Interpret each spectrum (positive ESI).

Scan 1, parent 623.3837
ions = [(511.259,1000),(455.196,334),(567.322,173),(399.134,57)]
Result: Losses from the precursor: C4H8 to 567.322. Tentative formulas, best first: C28H55N4O11+ (score 0.08, explains 90%). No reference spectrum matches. tR 21.1 min.

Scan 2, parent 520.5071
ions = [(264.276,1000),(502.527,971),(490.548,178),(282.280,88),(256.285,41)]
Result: Composition C34H66NO2+; not identified further. This scan alone may not settle the call. Much of the strong signal is not assigned to this ion. tR 21.2 min.

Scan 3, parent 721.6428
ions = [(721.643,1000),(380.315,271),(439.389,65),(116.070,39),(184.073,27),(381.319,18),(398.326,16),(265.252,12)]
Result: Tentative formulas, best first: C44H85N2O5+ (score 0.71, explains 92%). Under C44H85N2O5+: assigned ions: 439.389 C26H51N2O3+, 398.326 C23H44NO4+, 380.315 C23H42NO3+, 265.252 C18H33O+, 116.070 C5H10NO2+. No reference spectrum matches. tR 21.3 min.

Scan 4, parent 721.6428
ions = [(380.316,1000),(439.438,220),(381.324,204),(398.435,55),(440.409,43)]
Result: Tentative formulas, best first: C44H85N2O5+ (score 0.72, explains 75%). Under C44H85N2O5+: assigned ions: 440.409 C27H54NO3+, 398.435 C26H56NO+, 381.324 C26H41N2+, 380.316 C23H42NO3+. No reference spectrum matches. tR 21.3 min.

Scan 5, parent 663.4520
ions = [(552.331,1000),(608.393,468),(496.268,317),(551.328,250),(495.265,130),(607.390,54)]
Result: Likely formula C42H63O4P ([M+H]+, ion C42H64O4P+). Much of the strong signal is not assigned to this ion. tR 21.3 min.

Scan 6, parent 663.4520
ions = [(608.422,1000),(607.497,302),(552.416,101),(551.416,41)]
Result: Tentative composition C42H64O4P+. This scan alone may not settle the call. tR 21.3 min.

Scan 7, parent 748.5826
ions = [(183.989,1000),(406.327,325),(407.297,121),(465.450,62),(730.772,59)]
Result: Composition C41H83NO8P+; not identified further. This scan alone may not settle the call. tR 21.3 min.

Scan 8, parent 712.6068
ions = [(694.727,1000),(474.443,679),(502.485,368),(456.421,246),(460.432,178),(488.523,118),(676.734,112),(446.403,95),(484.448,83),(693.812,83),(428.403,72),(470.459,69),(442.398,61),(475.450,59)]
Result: Composition C42H82NO7+; not identified further. This scan alone may not settle the call. tR 21.4 min.

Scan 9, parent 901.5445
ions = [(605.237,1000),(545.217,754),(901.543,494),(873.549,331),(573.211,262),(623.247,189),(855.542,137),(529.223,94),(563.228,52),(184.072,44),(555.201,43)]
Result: Tentative composition C55H73N4O7+. tR 21.4 min.
Ranked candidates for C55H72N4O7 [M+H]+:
0.43 C=Cc1c(C)c2cc3nc(c4c5[nH]c(cc6nc(cc1[nH]2)C(C=O)=C6CC)c(C)c5C(=O)C4(O)C(=O)OC)C(CCC(=O)OCC=C(C)CCCC(C)CCCC(C)CCCC(C)C)C3C
0.57 something else
Assigned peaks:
545.217 C33H29N4O4+
563.228 C33H31N4O5+
573.211 C34H29N4O5+
605.237 C35H33N4O6+
623.247 C35H35N4O7+
855.542 C54H71N4O5+ (loss of CH2O2)
873.549 C54H73N4O6+ (loss of CO)
901.543 C55H73N4O7+ (precursor)

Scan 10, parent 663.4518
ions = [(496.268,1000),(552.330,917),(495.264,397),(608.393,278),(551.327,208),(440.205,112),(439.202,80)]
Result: Composition C42H64O4P+; not identified further. Much of the strong signal is not assigned to this ion. tR 21.4 min.

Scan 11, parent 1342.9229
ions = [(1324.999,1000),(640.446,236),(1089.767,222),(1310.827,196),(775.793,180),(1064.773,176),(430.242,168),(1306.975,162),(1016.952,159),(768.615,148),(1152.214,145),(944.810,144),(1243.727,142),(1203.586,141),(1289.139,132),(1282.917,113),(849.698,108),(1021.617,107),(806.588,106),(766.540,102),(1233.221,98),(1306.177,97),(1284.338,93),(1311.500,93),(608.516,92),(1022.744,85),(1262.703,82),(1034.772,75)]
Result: Composition C84H130NO8P2+; not identified further. This ion alone may not settle the call. tR 21.4 min.

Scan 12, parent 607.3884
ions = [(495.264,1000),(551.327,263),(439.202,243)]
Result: Likely formula C38H55O4P ([M+H]+, ion C38H56O4P+). Likely class: Organic phosphoric acids and derivatives. tR 21.5 min.
Ranked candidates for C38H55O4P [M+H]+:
0.16 CC(C)(C)c1ccc(OP(=O)(Oc2ccc(C(C)(C)C)cc2C(C)(C)C)Oc2ccc(C(C)(C)C)cc2C(C)(C)C)cc1 (in silico)
0.04 (2-tert-butylphenyl) bis(2,4-ditert-butylphenyl) phosphate, CC(C)(C)c1ccc(OP(=O)(Oc2ccccc2C(C)(C)C)Oc2ccc(C(C)(C)C)cc2C(C)(C)C)c(C(C)(C)C)c1
0.80 something else
Assigned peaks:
439.202 C26H32O4P+ (loss of C12H24)
495.264 C30H40O4P+ (loss of C8H16)
551.327 C34H48O4P+ (loss of C4H8)

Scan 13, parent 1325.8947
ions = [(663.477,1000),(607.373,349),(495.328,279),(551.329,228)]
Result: Tentative composition C84H127O8P2+. This ion alone may not settle the call. Much of the strong signal is not assigned to this ion. tR 21.5 min.

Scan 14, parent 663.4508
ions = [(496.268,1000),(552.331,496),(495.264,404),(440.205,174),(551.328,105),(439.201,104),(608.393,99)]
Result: Composition C42H64O4P+; not identified further. Much of the strong signal is not assigned to this ion. tR 21.6 min.

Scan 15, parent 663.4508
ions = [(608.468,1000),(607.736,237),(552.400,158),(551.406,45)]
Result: Composition C42H64O4P+; not identified further. This scan alone may not settle the call. Much of the strong signal is not assigned to this ion. tR 21.6 min.

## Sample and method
Source given for the study: soil microbial community
Instrument: LTQ Orbitrap Velos Pro
Sample: method: LC-MS/MS positive mode, reversed-phase lipidomics; time: 0 min after wet-up; treatment: dry soil, no rewetting; material: arid grassland soil
Study: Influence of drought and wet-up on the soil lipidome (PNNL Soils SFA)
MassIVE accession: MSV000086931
